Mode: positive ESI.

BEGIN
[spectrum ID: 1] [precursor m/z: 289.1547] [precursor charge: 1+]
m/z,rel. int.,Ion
214.1101,3,
229.1341,11,C14H17N2O+ (C2H4O2 lost)
257.1286,100,C15H17N2O2+ (CH4O lost)
271.1080,5,
289.1576,48,C16H21N2O3+ precursor
END
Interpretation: Tentatively COC(=O)c1ccc(C)cc1C1=NC(C)(C(C)C)C(=O)N1 (C16H20N2O3, [M+H]+). Estimated probability 0.62. Retention 3.6 min.
Candidates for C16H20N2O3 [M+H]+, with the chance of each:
COC(=O)c1ccc(C)cc1C1=NC(C)(C(C)C)C(=O)N1 62%
Imazamethabenz methyl (meta), COC(=O)c1cc(C)ccc1C1=NC(C)(C(C)C)C(=O)N1 16%
Rollipyrrole, C=CC1=C(C)C(=O)NC1(C=C1NC(=O)C(CC)=C1C)OC 6%
CCC1=C(C)C(=O)NC1=Cc1[nH]c(C)c(C(=O)OC)c1C 4%
none of these 12%

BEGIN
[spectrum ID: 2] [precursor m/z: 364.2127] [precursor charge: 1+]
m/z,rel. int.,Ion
84.0807,1,C5H10N+
86.0967,1,C5H12N+
101.0599,2,C5H9O2+
116.0710,1,C5H10NO2+
124.1123,3,C8H14N+
274.1448,1,C16H20NO3+ (C4H10O2 lost)
300.1261,1,
314.1736,2,
318.1373,1,
318.1711,2,C18H24NO4+ (C2H6O lost)
318.2079,1,
332.1861,22,C19H26NO4+ (CH4O lost)
346.1288,3,
346.1717,2,
346.2030,1,
347.1221,2,
347.1617,1,
364.2140,100,C20H30NO5+ precursor
END
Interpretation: Likely formula C20H29NO5 ([M+H]+, ion C20H30NO5+). Estimated probability 0.83. Retention 3.5 min.

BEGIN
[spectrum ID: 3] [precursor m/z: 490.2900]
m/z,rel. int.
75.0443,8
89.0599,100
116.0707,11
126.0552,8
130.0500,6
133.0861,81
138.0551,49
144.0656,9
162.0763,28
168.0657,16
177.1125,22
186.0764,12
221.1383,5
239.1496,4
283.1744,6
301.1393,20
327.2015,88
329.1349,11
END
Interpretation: By mass alone: 168.0657 C8H10NO3+, 162.0763 C6H12NO4+, 144.0656 C6H10NO3+, 138.0551 C7H8NO2+, 133.0861 C6H13O3+, 130.0500 C5H8NO3+, 126.0552 C6H8NO2+, 116.0707 C5H10NO2+, 89.0599 C4H9O2+, 75.0443 C3H7O2+. Formula: undetermined. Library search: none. Retention 3.6 min.

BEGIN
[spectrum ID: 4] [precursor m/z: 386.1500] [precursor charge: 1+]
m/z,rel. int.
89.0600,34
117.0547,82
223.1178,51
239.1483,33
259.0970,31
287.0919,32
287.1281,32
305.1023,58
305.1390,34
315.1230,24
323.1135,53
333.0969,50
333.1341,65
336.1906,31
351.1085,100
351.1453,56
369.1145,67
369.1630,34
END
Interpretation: By mass alone: 117.0547 C5H9O3+, 89.0600 C4H9O2+. Formula: undetermined. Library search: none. Retention 3.4 min.

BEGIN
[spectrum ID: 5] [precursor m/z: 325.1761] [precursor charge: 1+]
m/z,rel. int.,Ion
124.0759,6,C7H10NO+
138.0915,2,C8H12NO+ (C8H13NO4 lost)
173.0966,2,C12H13O+ (C4H12N2O4 lost)
179.1182,12,C10H15N2O+ (C6H10O4 lost)
251.1393,21,C13H19N2O3+ (C3H6O2 lost)
262.1067,2,C14H16NO4+ (C2H9NO lost)
263.1756,10,C15H23N2O2+ (CH2O3 lost)
265.1195,2,
266.1626,16,C14H22N2O3+•
279.1326,3,
289.1544,6,C16H21N2O3+ (2 H2O lost)
293.1136,6,
293.1499,3,C15H21N2O4+ (CH4O lost)
307.1258,7,
307.1650,7,C16H23N2O4+ (H2O lost)
308.1138,3,
310.1522,13,C15H22N2O5+•
325.1761,100,C16H25N2O5+ precursor
END
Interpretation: Best ion formula, uncertain: C16H25N2O5+. This scan alone may not settle the call. Estimated probability 0.89. Retention 3.5 min.

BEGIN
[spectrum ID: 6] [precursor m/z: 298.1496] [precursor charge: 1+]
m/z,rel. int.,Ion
87.0442,3,
103.0391,16,C4H7O3+ (C7H17NO5 lost)
103.0755,19,C5H11O2+ (C6H13NO6 lost)
113.0600,4,C6H9O2+ (C5H15NO6 lost)
117.0548,100,C5H9O3+ (C6H15NO5 lost)
149.1174,6,C7H17O3+ (C4H7NO5 lost)
161.0816,5,C7H13O4+ (C4H11NO4 lost)
223.1180,10,C9H19O6+ (C2H5NO2 lost)
234.1120,3,
235.1171,4,C10H19O6+ (CH5NO2 lost)
248.0918,7,
262.1087,3,
280.1188,9,
280.1873,3,
281.1224,4,
END
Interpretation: Tentatively COC(=O)COCCOCCOCCOCC(=O)O (C11H20O8, [M+NH4]+). Likely class: Carboxylic acids and derivatives. Estimated probability 0.55. Retention 3.5 min.
Candidates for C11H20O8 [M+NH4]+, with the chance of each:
COC(=O)COCCOCCOCCOCC(=O)O 55%
none of these 45%

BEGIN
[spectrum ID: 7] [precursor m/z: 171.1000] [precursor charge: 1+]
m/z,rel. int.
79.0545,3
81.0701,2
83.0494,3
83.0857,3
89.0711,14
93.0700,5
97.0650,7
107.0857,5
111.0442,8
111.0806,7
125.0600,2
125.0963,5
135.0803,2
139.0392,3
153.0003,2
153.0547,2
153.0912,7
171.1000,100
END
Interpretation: By mass alone: 153.0912 C9H13O2+, 125.0963 C8H13O+, 125.0600 C7H9O2+, 111.0806 C7H11O+, 111.0442 C6H7O2+, 107.0857 C8H11+, 97.0650 C6H9O+, 93.0700 C7H9+, 83.0857 C6H11+, 83.0494 C5H7O+, 81.0701 C6H9+, 79.0545 C6H7+. Formula: undetermined. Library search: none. Retention 3.6 min.

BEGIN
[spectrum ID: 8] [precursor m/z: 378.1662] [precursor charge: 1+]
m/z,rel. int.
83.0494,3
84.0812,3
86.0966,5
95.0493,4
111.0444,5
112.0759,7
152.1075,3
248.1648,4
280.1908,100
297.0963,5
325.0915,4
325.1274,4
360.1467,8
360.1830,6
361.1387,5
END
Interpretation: By mass alone: 112.0759 C6H10NO+, 111.0444 C6H7O2+. Formula: undetermined. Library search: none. Retention 3.4 min.

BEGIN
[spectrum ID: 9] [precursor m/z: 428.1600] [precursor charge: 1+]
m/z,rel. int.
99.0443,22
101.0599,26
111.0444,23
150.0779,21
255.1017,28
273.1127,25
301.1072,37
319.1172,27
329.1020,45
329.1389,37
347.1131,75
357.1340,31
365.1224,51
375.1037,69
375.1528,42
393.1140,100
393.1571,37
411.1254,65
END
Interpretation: Likely metal adduct ion. This scan alone may not settle the call. Estimated probability 0.73. Retention 3.4 min.

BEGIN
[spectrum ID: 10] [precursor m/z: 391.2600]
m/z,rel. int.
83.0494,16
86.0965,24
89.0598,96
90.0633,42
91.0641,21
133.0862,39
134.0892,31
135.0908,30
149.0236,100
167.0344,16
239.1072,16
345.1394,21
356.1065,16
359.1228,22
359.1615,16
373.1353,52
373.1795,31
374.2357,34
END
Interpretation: By mass alone: 133.0862 C6H13O3+, 89.0598 C4H9O2+, 86.0965 C5H12N+, 83.0494 C5H7O+. Formula: undetermined. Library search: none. Retention 3.6 min.

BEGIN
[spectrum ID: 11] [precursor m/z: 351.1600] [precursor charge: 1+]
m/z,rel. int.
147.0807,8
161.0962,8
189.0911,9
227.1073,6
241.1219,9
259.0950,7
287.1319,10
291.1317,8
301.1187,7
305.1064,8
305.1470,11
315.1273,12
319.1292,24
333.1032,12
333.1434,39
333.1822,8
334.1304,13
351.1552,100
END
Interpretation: Formula: undetermined. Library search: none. Retention 3.5 min.

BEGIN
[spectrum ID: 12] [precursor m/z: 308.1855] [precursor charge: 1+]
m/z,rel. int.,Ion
86.0965,1,C5H12N+
93.0702,1,C7H9+
119.0162,1,
121.0651,1,C8H9O+ (C9H17NO3 lost)
154.0865,4,C8H12NO2+ (C9H14O2 lost)
178.1597,1,C12H20N+ (C5H6O4 lost)
244.0966,1,
262.1080,1,
262.1808,1,C16H24NO2+ (CH2O2 lost)
264.1961,5,C16H26NO2+ (CO2 lost)
272.1300,1,
274.1066,2,
280.1193,1,
290.1030,3,
290.1429,3,
290.1757,3,C17H24NO3+ (H2O lost)
291.1338,3,
308.1855,100,C17H26NO4+ precursor
END
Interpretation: Composition C17H26NO4+; not identified further. This scan alone may not settle the call. Estimated probability 0.95. Retention 3.3 min.

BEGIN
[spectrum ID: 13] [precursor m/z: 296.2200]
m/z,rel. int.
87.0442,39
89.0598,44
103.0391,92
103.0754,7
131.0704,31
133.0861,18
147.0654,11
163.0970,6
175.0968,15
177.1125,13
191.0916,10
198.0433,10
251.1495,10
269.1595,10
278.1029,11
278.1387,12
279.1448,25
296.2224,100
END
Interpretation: By mass alone: 163.0970 C7H15O4+, 133.0861 C6H13O3+, 131.0704 C6H11O3+, 103.0754 C5H11O2+, 103.0391 C4H7O3+, 89.0598 C4H9O2+, 87.0442 C4H7O2+. Formula: undetermined. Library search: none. Retention 3.5 min.

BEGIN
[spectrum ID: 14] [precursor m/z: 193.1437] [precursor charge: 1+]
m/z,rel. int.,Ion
75.0443,9,C3H7O2+ (C6H14O2 lost)
91.0542,8,C7H7+ (C2H14O4 lost)
99.0806,11,C6H11O+ (C3H10O3 lost)
105.0700,8,C8H9+ (CH12O4 lost)
109.0762,9,
117.0911,100,C6H13O2+ (C3H8O2 lost)
119.0858,8,
127.0326,7,
133.0648,6,
133.1013,5,
136.0633,5,
147.0806,11,
151.0867,49,
165.0541,5,
165.0909,5,
175.0741,10,
175.0875,6,
176.0708,5,
END
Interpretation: Likely formula C9H20O4 ([M+H]+, ion C9H21O4+). Estimated probability 0.88. Retention 3.4 min.

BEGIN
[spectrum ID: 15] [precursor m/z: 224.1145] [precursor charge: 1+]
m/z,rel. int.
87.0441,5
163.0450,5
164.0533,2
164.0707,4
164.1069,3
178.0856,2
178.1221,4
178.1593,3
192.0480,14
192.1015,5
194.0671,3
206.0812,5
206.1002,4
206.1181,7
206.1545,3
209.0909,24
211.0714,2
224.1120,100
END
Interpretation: By mass alone: 164.1069 C10H14NO+, 87.0441 C4H7O2+. Formula: undetermined. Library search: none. Retention 3.4 min.

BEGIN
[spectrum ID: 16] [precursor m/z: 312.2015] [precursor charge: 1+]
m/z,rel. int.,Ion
89.0598,23,C4H9O2+
99.0441,9,C5H7O2+
100.0474,5,
101.0598,5,C5H9O2+
117.0547,100,C5H9O3+ (C8H21NO4 lost)
133.0860,22,C6H13O3+ (C7H17NO4 lost)
161.0811,10,C7H13O4+ (C6H17NO3 lost)
248.0922,5,
248.1278,6,
250.1426,5,
262.0702,5,
267.1441,58,C11H23O7+ (C2H7N lost)
268.0725,5,
276.1240,10,
294.0979,14,
294.1345,16,
294.2029,8,
295.1270,8,
END
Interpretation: Likely formula C13H26O7 ([M+NH4]+, ion C13H30NO7+). Estimated probability 0.76. Retention 3.3 min.

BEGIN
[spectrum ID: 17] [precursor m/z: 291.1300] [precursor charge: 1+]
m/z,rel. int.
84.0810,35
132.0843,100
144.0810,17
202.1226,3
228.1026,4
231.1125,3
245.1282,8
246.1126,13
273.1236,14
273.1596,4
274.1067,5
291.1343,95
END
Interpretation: By mass alone: 84.0810 C5H10N+. Candidate ion formulas, none certain: C14H24KN2S+, score 0.11. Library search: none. Retention 3.5 min.

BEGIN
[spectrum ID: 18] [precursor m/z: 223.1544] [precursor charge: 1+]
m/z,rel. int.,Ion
89.0599,100,C4H9O2+ (C6H14O3 lost)
91.0310,7,
96.0445,4,
107.0856,4,
117.0912,85,C6H13O2+ (C4H10O3 lost)
119.0260,7,
131.0857,3,
133.0861,29,C6H13O3+ (C4H10O2 lost)
135.0805,5,C9H11O+ (CH12O4 lost)
149.0964,5,
161.0728,5,
163.0760,5,
177.0900,5,
177.1123,4,
205.0488,6,
205.1425,7,
205.1703,4,
206.1176,6,
END
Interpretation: Tentatively 3,6,9,12-Tetraoxatetradecan-1-ol, CCOCCOCCOCCOCCO (C10H22O5, [M+H]+). Likely class: Organooxygen compounds. Estimated probability 0.56. Retention 3.5 min.
Candidates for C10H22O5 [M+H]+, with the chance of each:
3,6,9,12-Tetraoxatetradecan-1-ol, CCOCCOCCOCCOCCO 56%
none of these 44%

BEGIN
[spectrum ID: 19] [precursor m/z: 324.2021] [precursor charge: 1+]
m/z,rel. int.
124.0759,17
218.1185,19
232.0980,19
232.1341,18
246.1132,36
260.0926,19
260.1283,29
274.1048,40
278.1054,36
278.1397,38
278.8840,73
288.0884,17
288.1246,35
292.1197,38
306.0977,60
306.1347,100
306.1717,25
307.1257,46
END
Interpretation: By mass alone: 124.0759 C7H10NO+. Formula: undetermined. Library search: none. Retention 3.6 min.

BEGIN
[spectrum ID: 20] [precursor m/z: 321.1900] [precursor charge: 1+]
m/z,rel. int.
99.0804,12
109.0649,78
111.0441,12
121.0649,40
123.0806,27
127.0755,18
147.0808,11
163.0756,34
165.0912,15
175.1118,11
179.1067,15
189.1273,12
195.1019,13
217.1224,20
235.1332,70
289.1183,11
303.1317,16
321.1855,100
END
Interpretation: By mass alone: 165.0912 C10H13O2+, 127.0755 C7H11O2+, 123.0806 C8H11O+, 121.0649 C8H9O+, 111.0441 C6H7O2+, 109.0649 C7H9O+, 99.0804 C6H11O+. Candidate ion formulas, none certain: C15H29O7+, score 0.33. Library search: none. Retention 3.5 min.

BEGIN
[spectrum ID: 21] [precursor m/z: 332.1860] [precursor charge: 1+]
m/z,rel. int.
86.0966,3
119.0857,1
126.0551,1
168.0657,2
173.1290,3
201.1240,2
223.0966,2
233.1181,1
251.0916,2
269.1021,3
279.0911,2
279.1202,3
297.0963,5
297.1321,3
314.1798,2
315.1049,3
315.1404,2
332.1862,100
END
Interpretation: Best ion formula, uncertain: C19H26NO4+. May be an in-source fragment. Retention 3.5 min.

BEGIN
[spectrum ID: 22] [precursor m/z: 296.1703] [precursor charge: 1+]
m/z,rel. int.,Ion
87.0442,38,C4H7O2+
89.0598,48,C4H9O2+
103.0390,100,C4H7O3+ (C8H19NO4 lost)
103.0754,7,C5H11O2+ (C7H15NO5 lost)
131.0704,30,C6H11O3+ (C6H15NO4 lost)
133.0860,20,C6H13O3+ (C6H13NO4 lost)
147.0653,13,C6H11O4+ (C6H15NO3 lost)
163.0966,7,C7H15O4+ (C5H11NO3 lost)
165.1124,4,C7H17O4+ (C5H9NO3 lost)
175.0966,15,C8H15O4+ (C4H11NO3 lost)
177.1123,16,C8H17O4+ (C4H9NO3 lost)
191.0915,11,C8H15O5+ (C4H11NO2 lost)
251.1492,9,C11H23O6+ (CH3NO lost)
269.1594,12,C11H25O7+ (HCN lost)
278.1374,4,
279.1439,25,C12H23O7+ (NH3 lost)
END
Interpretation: Tentatively 1,4,7,10,13,16-hexaoxacyclooctadecan-2-one, O=C1COCCOCCOCCOCCOCCO1 (C12H22O7, [M+NH4]+). Estimated probability 0.66. Retention 3.6 min.
Candidates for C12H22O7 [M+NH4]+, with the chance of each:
1,4,7,10,13,16-hexaoxacyclooctadecan-2-one, O=C1COCCOCCOCCOCCOCCO1 66%
none of these 34%

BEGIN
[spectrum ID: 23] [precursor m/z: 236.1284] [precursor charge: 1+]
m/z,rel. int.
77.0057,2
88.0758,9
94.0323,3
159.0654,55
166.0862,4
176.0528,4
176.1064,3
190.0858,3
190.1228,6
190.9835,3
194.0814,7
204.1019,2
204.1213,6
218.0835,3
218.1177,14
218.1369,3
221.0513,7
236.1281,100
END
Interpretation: Best ion formula, uncertain: C13H18NO3+. Retention 3.5 min.

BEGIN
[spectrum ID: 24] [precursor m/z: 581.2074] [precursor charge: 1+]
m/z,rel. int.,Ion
84.0811,1,C5H10N+
86.0967,4,C5H12N+
95.0493,1,
116.0708,1,C5H10NO2+
124.0759,1,
129.1023,1,C6H13N2O+
166.0479,4,C6H9NNaO3+
277.0788,1,
309.1069,2,
327.1162,1,C12H20N2NaO7+
392.1462,1,
393.1276,3,C16H22N2NaO8+ (C7H12N2O4 lost)
451.1790,6,
452.1666,6,C20H26N3O9+ (C3H8NNaO3 lost)
470.1759,3,
536.1868,12,C22H31N3NaO11+ (CH3NO lost)
553.2119,28,C22H34N4NaO11+ (CO lost)
581.2065,100,C23H34N4NaO12+ precursor
END
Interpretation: Likely formula C23H34N4O12 ([M+Na]+, ion C23H34N4NaO12+). This ion alone may not settle the call. Estimated probability 0.84. Retention 3.4 min.

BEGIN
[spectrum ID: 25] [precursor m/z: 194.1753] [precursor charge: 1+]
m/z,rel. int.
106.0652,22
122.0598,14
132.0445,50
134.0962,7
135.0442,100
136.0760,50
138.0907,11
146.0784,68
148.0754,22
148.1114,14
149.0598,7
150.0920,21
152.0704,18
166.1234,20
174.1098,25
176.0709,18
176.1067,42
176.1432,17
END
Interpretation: Formula: undetermined. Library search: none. Retention 3.6 min.

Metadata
Source given for the study: environmental samples
Acquired on: Q Exactive
This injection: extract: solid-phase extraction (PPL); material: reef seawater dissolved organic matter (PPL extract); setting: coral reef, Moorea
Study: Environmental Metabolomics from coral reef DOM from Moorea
